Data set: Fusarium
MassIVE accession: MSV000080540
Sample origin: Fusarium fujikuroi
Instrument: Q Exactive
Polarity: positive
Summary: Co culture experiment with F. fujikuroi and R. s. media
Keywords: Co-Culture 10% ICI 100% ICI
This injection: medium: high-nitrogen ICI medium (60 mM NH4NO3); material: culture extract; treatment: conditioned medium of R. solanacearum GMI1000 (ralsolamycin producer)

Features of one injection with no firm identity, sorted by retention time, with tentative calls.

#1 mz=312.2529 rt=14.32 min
(183.102, 999) C10H15O3+,
(57.071, 693) C4H9+,
(89.061, 615),
(121.065, 592) C8H9O+,
(91.055, 471) C7H7+,
(165.091, 240) C10H13O2+,
(105.071, 230) C8H9+,
(149.023, 192),
(95.086, 191) C7H11+,
(95.050, 152) C6H7O+,
(109.102, 141) C8H13+,
(184.105, 114),
(81.071, 111) C6H9+,
(85.066, 83) C5H9O+,
(123.117, 82) C9H15+,
(121.101, 70) C9H13+,
(73.029, 68) C3H5O2+,
(209.117, 61),
(149.133, 59) C11H17+,
(71.087, 58) C5H11+,
(67.055, 58) C5H7+,
(139.076, 56) C8H11O2+
Annotation?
[M+NH4]+ of C18H30O3; best candidate, uncertain: NP-40, CC(C)(C)CC(C)(C)c1ccc(OCCOCCO)cc1. Estimated probability 0.52.
Candidates for C18H30O3 [M+NH4]+, with the chance of each: NP-40, CC(C)(C)CC(C)(C)c1ccc(OCCOCCO)cc1: 0.52 | 2-[2-[2-(2,4,4-trimethylpentan-2-yl)phenoxy]ethoxy]ethanol, CC(C)(C)CC(C)(C)c1ccccc1OCCOCCO: 0.04 | none of these: 0.44

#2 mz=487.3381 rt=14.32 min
(487.339, 999) C28H48NaO5+ (precursor),
(397.271, 237) C24H38NaO3+ (loss of C4H10O2),
(398.275, 207),
(89.061, 105),
(100.113, 73),
(133.086, 65),
(165.091, 44) C10H13O2+,
(121.065, 41) C8H9O+,
(399.278, 38),
(73.029, 36) C3H5O2+,
(277.216, 29) C16H30NaO2+,
(57.071, 28) C4H9+,
(115.039, 27) C5H7O3+,
(90.092, 25),
(71.086, 24) C5H11+,
(87.045, 20) C4H7O2+,
(109.102, 19) C8H13+,
(95.086, 18) C7H11+,
(233.190, 17) C16H25O+,
(85.102, 15) C6H13+,
(177.113, 15),
(143.071, 15)
Identity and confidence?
Tentatively CCC(O)COC(=O)CCC(C)C1CCC2C3CCC4CC(O)CCC4(C)C3CC(O)C12C or a related isomer (C28H48O5, [M+Na]+). Another ion of the same compound would help confirm this. Estimated probability 0.68.

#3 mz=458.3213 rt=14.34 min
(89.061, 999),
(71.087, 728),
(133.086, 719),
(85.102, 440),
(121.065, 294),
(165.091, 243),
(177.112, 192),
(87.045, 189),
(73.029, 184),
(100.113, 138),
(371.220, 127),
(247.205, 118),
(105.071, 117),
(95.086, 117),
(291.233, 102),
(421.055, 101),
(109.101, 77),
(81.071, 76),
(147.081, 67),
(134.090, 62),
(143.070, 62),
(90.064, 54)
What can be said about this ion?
Small ions: 133.086 C6H13O3+, 121.065 C8H9O+, 109.101 C8H13+, 105.071 C8H9+, 100.113 C6H14N+, 95.086 C7H11+, 89.061 C4H9O2+, 87.045 C4H7O2+, 85.102 C6H13+, 81.071 C6H9+.

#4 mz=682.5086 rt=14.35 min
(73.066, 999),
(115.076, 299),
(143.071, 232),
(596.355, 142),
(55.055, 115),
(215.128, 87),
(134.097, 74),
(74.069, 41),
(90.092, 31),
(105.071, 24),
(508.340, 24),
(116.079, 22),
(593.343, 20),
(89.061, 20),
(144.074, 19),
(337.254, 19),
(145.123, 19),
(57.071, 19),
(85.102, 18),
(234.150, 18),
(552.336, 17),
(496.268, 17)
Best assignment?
Small ions: 134.097 C9H12N+, 115.076 C6H11O2+.

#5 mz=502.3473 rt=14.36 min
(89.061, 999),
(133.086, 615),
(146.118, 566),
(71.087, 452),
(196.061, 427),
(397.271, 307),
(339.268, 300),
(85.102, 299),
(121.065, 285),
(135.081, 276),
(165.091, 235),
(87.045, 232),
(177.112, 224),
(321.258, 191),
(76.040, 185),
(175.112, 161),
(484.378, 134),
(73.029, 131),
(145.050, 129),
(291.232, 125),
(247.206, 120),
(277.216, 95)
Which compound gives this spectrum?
Small ions: 146.118 C7H16NO2+, 135.081 C9H11O+, 133.086 C6H13O3+, 121.065 C8H9O+, 89.061 C4H9O2+, 87.045 C4H7O2+, 85.102 C6H13+, 76.040 C2H6NO2+.

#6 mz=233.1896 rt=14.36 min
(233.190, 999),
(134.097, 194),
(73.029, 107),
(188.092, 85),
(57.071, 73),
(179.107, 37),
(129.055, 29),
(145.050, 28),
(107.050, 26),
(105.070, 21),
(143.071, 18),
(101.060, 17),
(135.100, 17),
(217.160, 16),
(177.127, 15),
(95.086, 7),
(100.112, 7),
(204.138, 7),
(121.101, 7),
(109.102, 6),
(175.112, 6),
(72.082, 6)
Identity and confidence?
Tentative composition C16H25O+. The call may need more than this one scan.

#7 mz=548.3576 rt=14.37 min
(414.300, 999) C26H40NO3+,
(357.279, 939) C24H37O2+,
(339.268, 773) C24H35O+,
(321.258, 501) C24H33+,
(215.180, 378) C16H23+,
(76.040, 375) C2H6NO2+,
(415.303, 308),
(158.081, 233) C7H12NO3+,
(229.159, 212) C16H21O+,
(135.117, 199) C10H15+,
(340.272, 198),
(211.148, 173) C16H19+,
(201.164, 163) C15H21+,
(161.133, 156) C12H17+,
(149.133, 149) C11H17+,
(243.211, 139) C18H27+,
(322.262, 137),
(229.195, 132),
(147.117, 131) C11H15+,
(107.086, 129) C8H11+,
(109.102, 119) C8H13+,
(175.148, 117) C13H19+
Best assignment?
Ion C31H50NO7+, likely [M+H]+ of C31H49NO7; structure open. Class: Steroids and steroid derivatives. Estimated probability 0.85.
Candidates for C31H49NO7 [M+H]+, with the chance of each: CC(=O)CCC(=O)OC1CCC2(C)C(CCC3C2CC(O)C2(C)C(C(C)CCC(=O)NCC(=O)O)CCC32)C1 (in silico): 0.10 | CC(=O)CCC(=O)OC1CC2C(CCC3CC(O)CCC32C)C2CCC(C(C)CCC(=O)NCC(=O)O)C12C (in silico): 0.04 | none of these: 0.86

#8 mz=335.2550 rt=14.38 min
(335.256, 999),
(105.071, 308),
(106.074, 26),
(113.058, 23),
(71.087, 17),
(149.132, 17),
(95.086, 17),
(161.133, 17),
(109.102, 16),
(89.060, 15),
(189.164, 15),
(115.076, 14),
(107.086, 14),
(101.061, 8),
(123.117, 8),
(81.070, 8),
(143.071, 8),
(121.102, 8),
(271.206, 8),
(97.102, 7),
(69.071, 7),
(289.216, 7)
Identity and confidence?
Ranked ion formulas (unconfirmed): C19H36NaO3+ 0.10. Small ions: 109.102 C8H13+, 105.071 C8H9+, 95.086 C7H11+.

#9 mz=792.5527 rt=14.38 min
(184.074, 999) C5H15NO4P+,
(651.534, 817),
(95.086, 643) C7H11+,
(81.071, 600) C6H9+,
(71.087, 582) C5H11+,
(57.071, 521) C4H9+,
(67.055, 498) C5H7+,
(91.055, 484) C7H7+,
(85.102, 474) C6H13+,
(93.071, 398) C7H9+,
(652.538, 396),
(109.102, 324) C8H13+,
(105.070, 307) C8H9+,
(79.055, 280) C6H7+,
(83.086, 269) C6H11+,
(89.061, 263),
(131.086, 256) C10H11+,
(107.086, 247) C8H11+,
(97.102, 245) C7H13+,
(119.085, 240) C9H11+,
(133.101, 220) C10H13+,
(117.070, 206) C9H9+
Which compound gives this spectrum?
Tentative composition C45H79NO8P+. Class: Glycerophospholipids. Estimated probability 0.85.

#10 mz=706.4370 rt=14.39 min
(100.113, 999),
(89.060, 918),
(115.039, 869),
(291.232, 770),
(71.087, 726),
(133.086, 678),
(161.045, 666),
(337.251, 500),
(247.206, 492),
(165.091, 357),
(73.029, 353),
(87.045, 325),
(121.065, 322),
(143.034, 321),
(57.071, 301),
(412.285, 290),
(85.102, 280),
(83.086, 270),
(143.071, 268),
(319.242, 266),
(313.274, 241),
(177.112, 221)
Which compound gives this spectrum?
Ranked ion formulas (unconfirmed): C35H64NO13+ 0.44. Small ions: 133.086 C6H13O3+, 121.065 C8H9O+, 115.039 C5H7O3+, 100.113 C6H14N+, 89.060 C4H9O2+, 87.045 C4H7O2+, 85.102 C6H13+, 83.086 C6H11+.

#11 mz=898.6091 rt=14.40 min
(89.061, 999) C4H9O2+,
(133.086, 415) C6H13O3+,
(71.087, 306) C5H11+,
(87.045, 289) C4H7O2+,
(247.206, 265) C17H27O+,
(291.232, 228) C19H31O2+,
(85.102, 186) C6H13+,
(121.065, 94) C8H9O+,
(244.134, 84) C15H18NO2+,
(147.080, 79) C10H11O+,
(115.039, 64) C5H7O3+,
(135.081, 61) C9H11O+,
(134.097, 58),
(177.112, 58) C8H17O4+,
(248.209, 57),
(131.071, 51) C6H11O3+,
(165.091, 49) C10H13O2+,
(278.138, 40),
(149.096, 40),
(209.116, 33),
(73.029, 25),
(292.236, 24)
Identity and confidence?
Tentatively CCCCCCCCCc1ccc(OCCOCCOCCOCCOCCOCCOCCOCCOCCOCCOCCOCCOCCOCCOCCO)cc1 or a related isomer (C45H84O16, [M+NH4]+). Estimated probability 0.52.
Candidates for C45H84O16 [M+NH4]+, with the chance of each: CCCCCCCCCc1ccc(OCCOCCOCCOCCOCCOCCOCCOCCOCCOCCOCCOCCOCCOCCOCCO)cc1: 0.39 | CCC(C)CCC(CC)c1ccc(OCCOCCOCCOCCOCCOCCOCCOCCOCCOCCOCCOCCOCCOCCOCCO)cc1: 0.04 | none of these: 0.57

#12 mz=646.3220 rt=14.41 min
(149.060, 999) C9H9O2+,
(100.113, 939),
(163.112, 868) C11H15O+,
(407.170, 754) C21H27O8+,
(557.345, 637),
(527.229, 614) C29H35O9+,
(205.122, 537) C13H17O2+,
(540.367, 505),
(177.055, 458) C10H9O3+,
(556.339, 435) C33H48O7+•,
(558.350, 348),
(107.050, 329) C7H7O+,
(323.112, 326),
(89.061, 199) C4H9O2+,
(528.232, 190),
(191.107, 188) C12H15O2+,
(559.339, 173),
(133.086, 165) C6H13O3+,
(115.039, 163) C5H7O3+,
(339.268, 163) C24H35O+,
(408.172, 162),
(379.175, 155) C20H27O7+
Identity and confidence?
Tentative composition C34H48NO11+. Estimated probability 0.78.

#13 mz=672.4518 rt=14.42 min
(87.045, 999) C4H7O2+,
(585.340, 269),
(59.050, 164) C3H7O+,
(89.061, 115) C4H9O2+,
(586.344, 87),
(134.097, 84),
(134.118, 69),
(469.291, 66),
(583.340, 63),
(100.113, 45),
(71.087, 41) C5H11+,
(133.087, 41) C6H13O3+,
(105.070, 39),
(88.048, 37),
(304.155, 34),
(115.076, 32),
(526.350, 31),
(557.312, 31),
(57.071, 28),
(582.347, 25),
(85.102, 24),
(495.309, 24)
Which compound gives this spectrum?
Tentative composition C32H66NO13+. Estimated probability 0.61.
Candidates for C32H62O13 [M+NH4]+, with the chance of each: CCCCCCCCCC(=O)OCCOCCOCCOCCOCCOCCOCCOCCOCCOCCOC(C)=O: 0.46 | none of these: 0.54

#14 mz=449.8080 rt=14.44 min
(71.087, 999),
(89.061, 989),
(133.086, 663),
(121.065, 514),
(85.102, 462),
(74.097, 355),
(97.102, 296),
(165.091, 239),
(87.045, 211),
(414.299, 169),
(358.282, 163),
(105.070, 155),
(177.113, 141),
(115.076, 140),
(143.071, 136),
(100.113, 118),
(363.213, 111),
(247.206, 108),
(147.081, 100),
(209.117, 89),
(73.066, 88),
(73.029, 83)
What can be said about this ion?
Small ions: 133.086 C6H13O3+, 121.065 C8H9O+, 115.076 C6H11O2+, 105.070 C8H9+, 100.113 C6H14N+, 97.102 C7H13+, 89.061 C4H9O2+, 87.045 C4H7O2+, 85.102 C6H13+, 74.097 C4H12N+, 73.066 C4H9O+, 73.029 C3H5O2+.

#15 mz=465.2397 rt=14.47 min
(227.083, 999) C12H16ClO2+,
(135.081, 640) C9H11O+,
(229.080, 252),
(228.087, 133),
(71.087, 113) C5H11+,
(89.061, 96),
(383.076, 80),
(90.092, 69),
(209.118, 41) C12H17O3+,
(57.071, 39),
(136.084, 39),
(100.113, 38),
(85.102, 38),
(357.278, 37),
(115.076, 32),
(103.039, 28),
(95.086, 24),
(87.045, 23),
(109.102, 22),
(133.086, 21),
(105.070, 20),
(173.096, 19)
Identity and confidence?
Tentatively CCCCOCC(O)COc1ccc(C(C)(C)c2ccc(OCC(O)CCl)c(C)c2)cc1 or a related isomer (C26H37ClO5, [M+H]+). Class: Benzene and substituted derivatives. Estimated probability 0.51.

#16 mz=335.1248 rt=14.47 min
(335.126, 999) C19H20NaO4+ (precursor),
(105.071, 945) C8H9+,
(142.159, 206),
(184.170, 110),
(121.065, 104) C8H9O+,
(119.086, 81) C9H11+,
(106.074, 80),
(89.060, 77),
(71.086, 65) C5H11+,
(91.055, 39) C7H7+,
(288.882, 37),
(120.081, 37),
(95.086, 37),
(161.132, 37),
(121.101, 33),
(129.092, 31),
(135.117, 30),
(203.143, 29),
(57.071, 29),
(149.132, 28),
(113.058, 28),
(69.071, 28)
Best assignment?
[M+Na]+ of C19H20O4; probably Benzyl butyl phthalate, CCCCOC(=O)c1ccccc1C(=O)OCc1ccccc1 or a near isomer. Class: Benzene and substituted derivatives. Another ion of the same compound would help confirm this. Estimated probability 0.83.

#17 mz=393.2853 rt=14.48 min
(376.259, 999) C21H34N3O3+ (loss of NH3),
(377.262, 256),
(149.024, 233) C8H5O3+,
(150.027, 40),
(71.087, 38),
(378.265, 27),
(57.071, 20),
(167.034, 18),
(101.060, 12)
Identity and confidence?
Tentative composition C21H37N4O3+. Estimated probability 0.64.
Candidates for C21H33N3O3 [M+NH4]+, with the chance of each: CC(C)(C)C(=O)Nc1cc(NC(=O)C(C)(C)C)cc(NC(=O)C(C)(C)C)c1: 0.25 | none of these: 0.75

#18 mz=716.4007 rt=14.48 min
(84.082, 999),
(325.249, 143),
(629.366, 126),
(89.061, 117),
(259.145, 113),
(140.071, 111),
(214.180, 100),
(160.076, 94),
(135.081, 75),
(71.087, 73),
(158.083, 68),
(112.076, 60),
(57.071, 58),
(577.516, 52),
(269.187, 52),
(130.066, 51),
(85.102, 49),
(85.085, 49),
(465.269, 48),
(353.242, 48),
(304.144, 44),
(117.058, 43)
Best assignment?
Small ions: 140.071 C7H10NO2+, 135.081 C9H11O+, 130.066 C9H8N+, 112.076 C6H10NO+, 89.061 C4H9O2+, 84.082 C5H10N+.

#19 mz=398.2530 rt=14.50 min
(95.086, 999) C7H11+,
(100.113, 670),
(81.071, 579) C6H9+,
(123.117, 533) C9H15+,
(109.102, 509) C8H13+,
(107.086, 412) C8H11+,
(57.071, 360) C4H9+,
(149.133, 357) C11H17+,
(89.061, 354),
(121.102, 335) C9H13+,
(135.117, 304) C10H15+,
(163.148, 295) C12H19+,
(83.086, 287) C6H11+,
(165.091, 285) C10H13O2+,
(271.155, 258) C14H23O5+,
(133.086, 238),
(101.097, 222) C6H13O+,
(205.195, 221) C15H25+,
(88.077, 217),
(105.071, 205) C8H9+,
(69.071, 203) C5H9+,
(71.087, 182) C5H11+
What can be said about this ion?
Tentative composition C21H36NO6+. Estimated probability 0.64.

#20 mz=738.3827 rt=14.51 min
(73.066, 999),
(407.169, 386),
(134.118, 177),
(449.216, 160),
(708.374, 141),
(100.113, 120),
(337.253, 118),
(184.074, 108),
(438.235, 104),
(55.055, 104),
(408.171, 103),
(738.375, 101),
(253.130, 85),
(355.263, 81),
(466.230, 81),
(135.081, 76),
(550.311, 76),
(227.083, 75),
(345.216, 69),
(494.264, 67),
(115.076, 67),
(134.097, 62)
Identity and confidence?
Mass differences fit CH2O to 708.374. Small ions: 135.081 C9H11O+, 134.118 C6H16NO2+, 134.097 C9H12N+, 115.076 C6H11O2+, 100.113 C6H14N+.

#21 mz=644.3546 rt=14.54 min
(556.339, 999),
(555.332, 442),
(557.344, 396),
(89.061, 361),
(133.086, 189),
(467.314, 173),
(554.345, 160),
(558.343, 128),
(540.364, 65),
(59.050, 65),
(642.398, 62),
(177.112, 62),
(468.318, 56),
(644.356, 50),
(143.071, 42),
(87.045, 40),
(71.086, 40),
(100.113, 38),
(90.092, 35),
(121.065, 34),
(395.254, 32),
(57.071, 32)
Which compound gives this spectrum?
Tentative composition C34H55KNO8+. Another ion of the same compound would help confirm this.

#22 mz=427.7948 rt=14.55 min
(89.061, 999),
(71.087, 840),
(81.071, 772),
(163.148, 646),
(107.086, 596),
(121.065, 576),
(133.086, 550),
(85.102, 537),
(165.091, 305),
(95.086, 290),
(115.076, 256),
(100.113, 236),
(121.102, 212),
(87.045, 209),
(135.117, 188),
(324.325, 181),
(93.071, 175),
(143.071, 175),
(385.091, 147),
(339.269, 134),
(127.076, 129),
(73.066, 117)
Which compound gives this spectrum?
Small ions: 163.148 C12H19+, 135.117 C10H15+, 133.086 C6H13O3+, 127.076 C7H11O2+, 121.102 C9H13+, 121.065 C8H9O+, 115.076 C6H11O2+, 107.086 C8H11+, 100.113 C6H14N+, 95.086 C7H11+, 93.071 C7H9+, 89.061 C4H9O2+, 87.045 C4H7O2+, 85.102 C6H13+, 81.071 C6H9+.
